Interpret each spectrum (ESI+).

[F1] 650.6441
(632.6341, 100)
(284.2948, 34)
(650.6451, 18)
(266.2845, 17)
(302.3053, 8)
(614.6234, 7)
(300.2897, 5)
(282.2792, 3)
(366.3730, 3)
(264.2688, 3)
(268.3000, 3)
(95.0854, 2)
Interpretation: A weak lead: Cer 42:1;O2, C42H83NO3, [M+H]+. (p = 0.67). tR 24.7 min.
Assigned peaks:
650.6451 C42H84NO3+ (precursor)
632.6341 C42H82NO2+ (loss of H2O)
614.6234 C42H80NO+ (loss of 2 H2O)
302.3053 C18H40NO2+
300.2897 C18H38NO2+
284.2948 C18H38NO+
266.2845 C18H36N+

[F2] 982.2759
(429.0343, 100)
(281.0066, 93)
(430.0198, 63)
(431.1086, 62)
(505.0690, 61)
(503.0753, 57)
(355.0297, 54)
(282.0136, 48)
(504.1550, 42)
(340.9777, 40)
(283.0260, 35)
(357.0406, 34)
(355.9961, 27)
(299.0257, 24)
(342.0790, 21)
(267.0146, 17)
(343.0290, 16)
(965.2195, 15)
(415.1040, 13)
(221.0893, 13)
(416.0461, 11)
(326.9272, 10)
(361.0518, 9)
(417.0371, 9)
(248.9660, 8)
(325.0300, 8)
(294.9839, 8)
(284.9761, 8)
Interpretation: Tentative composition C43H52NO25+. This scan alone may not settle the call. (p = 0.59). tR 24.5 min.
Assigned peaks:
504.1550 C17H30NO16+
429.0343 C9H17O19+
417.0371 C8H17O19+
416.0461 C15H14NO13+
415.1040 C21H19O9+
355.0297 C14H11O11+
343.0290 C13H11O11+
299.0257 C8H11O12+
267.0146 C11H7O8+

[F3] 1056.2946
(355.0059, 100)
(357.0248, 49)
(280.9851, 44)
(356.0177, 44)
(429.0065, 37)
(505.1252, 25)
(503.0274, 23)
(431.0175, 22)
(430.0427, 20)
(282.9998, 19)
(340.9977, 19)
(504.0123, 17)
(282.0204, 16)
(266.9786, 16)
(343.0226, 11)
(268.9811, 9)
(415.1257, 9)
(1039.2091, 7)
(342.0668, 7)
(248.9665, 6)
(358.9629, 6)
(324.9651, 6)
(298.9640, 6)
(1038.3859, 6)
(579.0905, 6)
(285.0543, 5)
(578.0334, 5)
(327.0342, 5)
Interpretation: Likely siloxane background ion. This scan alone may not settle the call. (p = 0.93). tR 25.0 min.

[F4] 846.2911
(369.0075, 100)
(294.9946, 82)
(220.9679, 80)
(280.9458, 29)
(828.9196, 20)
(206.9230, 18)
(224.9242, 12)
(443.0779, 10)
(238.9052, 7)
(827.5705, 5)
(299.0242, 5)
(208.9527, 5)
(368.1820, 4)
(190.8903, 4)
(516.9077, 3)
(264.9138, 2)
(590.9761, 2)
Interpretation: Likely siloxane background ion. This scan alone may not settle the call. (p = 0.93). tR 24.4 min.

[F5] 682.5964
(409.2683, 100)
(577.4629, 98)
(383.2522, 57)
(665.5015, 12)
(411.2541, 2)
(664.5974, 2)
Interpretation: Ion formula C41H80NO6+; adduct and structure open. This scan alone may not settle the call. Much of the strong signal is not assigned to this ion. tR 24.7 min.

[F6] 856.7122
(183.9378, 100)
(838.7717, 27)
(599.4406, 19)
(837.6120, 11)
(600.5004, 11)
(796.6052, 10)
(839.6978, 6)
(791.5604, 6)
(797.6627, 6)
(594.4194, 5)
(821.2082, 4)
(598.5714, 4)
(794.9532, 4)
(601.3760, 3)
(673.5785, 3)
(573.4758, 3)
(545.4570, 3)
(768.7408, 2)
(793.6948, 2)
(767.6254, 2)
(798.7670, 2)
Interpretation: Tentative composition C50H99NO7P+. This scan alone may not settle the call. tR 25.0 min.

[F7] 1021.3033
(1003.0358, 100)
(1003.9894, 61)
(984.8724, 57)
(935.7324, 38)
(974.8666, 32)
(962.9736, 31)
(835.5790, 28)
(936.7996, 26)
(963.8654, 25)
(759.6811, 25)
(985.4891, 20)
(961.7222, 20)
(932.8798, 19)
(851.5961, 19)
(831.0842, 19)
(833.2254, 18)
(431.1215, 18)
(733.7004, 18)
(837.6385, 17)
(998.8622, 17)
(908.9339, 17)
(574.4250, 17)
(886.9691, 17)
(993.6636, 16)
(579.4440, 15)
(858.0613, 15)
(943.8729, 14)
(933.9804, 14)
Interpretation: Tentative composition C47H54N2NaO22+. This ion alone may not settle the call. tR 24.5 min.

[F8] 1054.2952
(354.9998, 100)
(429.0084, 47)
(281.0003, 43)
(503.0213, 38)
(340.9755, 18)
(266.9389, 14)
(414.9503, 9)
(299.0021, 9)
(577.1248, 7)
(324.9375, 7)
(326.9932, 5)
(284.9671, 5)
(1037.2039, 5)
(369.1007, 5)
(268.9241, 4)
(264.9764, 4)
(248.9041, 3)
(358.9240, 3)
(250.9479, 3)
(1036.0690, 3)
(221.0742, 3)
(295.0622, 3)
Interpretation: Likely siloxane background ion. This scan alone may not settle the call. (p = 0.93). tR 25.0 min.

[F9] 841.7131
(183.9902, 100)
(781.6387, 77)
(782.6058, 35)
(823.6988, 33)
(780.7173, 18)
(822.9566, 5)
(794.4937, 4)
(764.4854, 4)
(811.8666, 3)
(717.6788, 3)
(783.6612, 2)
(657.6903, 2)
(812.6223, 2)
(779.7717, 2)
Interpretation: Tentative composition C49H98N2O6P+. This scan alone may not settle the call. tR 24.3 min.

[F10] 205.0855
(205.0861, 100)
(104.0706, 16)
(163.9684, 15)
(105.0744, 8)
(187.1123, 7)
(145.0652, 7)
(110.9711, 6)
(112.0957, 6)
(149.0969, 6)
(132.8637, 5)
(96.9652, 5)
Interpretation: Tentative composition C12H13O3+. This scan alone may not settle the call. tR 24.5 min.

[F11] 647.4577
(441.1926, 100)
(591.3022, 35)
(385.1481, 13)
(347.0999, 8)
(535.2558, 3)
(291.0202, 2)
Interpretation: Ion formula C42H64O3P+; adduct and structure open. This scan alone may not settle the call. Much of the strong signal is not assigned to this ion. tR 24.5 min.

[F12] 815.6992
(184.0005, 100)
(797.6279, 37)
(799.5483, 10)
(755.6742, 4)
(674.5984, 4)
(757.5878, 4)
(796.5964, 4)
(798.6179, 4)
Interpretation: Probably SM 42:1;O2, C47H95N2O6P, as [M+H]+. This scan alone may not settle the call. (p = 0.78). tR 24.9 min.
Assigned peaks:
184.0005 C3H7NO6P+

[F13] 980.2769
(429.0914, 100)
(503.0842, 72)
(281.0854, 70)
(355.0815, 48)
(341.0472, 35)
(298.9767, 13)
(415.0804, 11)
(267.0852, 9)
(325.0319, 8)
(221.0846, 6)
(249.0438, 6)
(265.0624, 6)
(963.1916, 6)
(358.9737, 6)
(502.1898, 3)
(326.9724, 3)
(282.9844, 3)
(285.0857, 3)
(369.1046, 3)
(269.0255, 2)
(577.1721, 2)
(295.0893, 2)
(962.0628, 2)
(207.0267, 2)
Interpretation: Likely siloxane background ion. This scan alone may not settle the call. (p = 0.93). tR 24.5 min.

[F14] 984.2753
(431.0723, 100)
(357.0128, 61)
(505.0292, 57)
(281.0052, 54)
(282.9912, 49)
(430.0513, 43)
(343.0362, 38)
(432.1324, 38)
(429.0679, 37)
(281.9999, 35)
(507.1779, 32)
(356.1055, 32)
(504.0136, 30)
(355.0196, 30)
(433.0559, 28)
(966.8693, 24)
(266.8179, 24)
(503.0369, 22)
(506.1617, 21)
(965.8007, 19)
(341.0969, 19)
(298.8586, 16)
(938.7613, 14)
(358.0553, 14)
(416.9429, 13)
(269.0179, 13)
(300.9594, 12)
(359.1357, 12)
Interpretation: Likely siloxane background ion. This scan alone may not settle the call. (p = 0.93). tR 24.6 min.

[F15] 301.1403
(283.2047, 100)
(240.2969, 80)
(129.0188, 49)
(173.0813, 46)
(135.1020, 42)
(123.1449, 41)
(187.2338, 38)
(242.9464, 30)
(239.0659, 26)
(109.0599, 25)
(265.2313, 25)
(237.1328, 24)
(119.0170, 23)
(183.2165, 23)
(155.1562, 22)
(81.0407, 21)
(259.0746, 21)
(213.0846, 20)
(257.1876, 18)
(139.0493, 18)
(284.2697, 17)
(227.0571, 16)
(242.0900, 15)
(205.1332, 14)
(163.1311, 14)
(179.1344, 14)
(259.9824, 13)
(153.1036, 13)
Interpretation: Tentative composition C16H22NaO4+. tR 24.6 min.

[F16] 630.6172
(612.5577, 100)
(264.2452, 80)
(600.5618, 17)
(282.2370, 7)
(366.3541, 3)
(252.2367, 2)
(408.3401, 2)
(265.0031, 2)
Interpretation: Tentative composition C42H80NO2+. This scan alone may not settle the call. Much of the strong signal is not assigned to this ion. tR 24.4 min.

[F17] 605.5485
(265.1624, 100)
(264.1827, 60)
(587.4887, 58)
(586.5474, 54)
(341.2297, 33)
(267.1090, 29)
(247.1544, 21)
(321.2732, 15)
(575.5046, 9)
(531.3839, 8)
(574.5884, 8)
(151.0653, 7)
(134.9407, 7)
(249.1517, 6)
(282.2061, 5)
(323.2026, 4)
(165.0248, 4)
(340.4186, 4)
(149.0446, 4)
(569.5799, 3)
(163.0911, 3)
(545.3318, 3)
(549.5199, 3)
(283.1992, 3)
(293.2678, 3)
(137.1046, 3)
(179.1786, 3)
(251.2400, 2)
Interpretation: Ion formula C39H73O4+; adduct and structure open. This scan alone may not settle the call. Much of the strong signal is not assigned to this ion. tR 24.3 min.

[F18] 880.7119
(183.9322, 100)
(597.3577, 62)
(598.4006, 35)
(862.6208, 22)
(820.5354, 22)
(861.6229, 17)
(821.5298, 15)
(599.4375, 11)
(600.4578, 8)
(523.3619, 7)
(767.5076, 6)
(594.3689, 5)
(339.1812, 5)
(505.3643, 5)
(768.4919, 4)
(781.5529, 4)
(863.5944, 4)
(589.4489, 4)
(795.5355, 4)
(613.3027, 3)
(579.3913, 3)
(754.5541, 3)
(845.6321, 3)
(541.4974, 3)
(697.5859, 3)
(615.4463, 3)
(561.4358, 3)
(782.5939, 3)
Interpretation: Ion formula C52H99NO7P+; adduct and structure open. This scan alone may not settle the call. Much of the strong signal is not assigned to this ion. tR 24.8 min.

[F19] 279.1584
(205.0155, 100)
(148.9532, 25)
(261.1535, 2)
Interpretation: Tentative composition C16H23O4+. Much of the strong signal is not assigned to this ion. tR 24.8 min.

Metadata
Mass spectrometer: LTQ Velos ETD
Sample: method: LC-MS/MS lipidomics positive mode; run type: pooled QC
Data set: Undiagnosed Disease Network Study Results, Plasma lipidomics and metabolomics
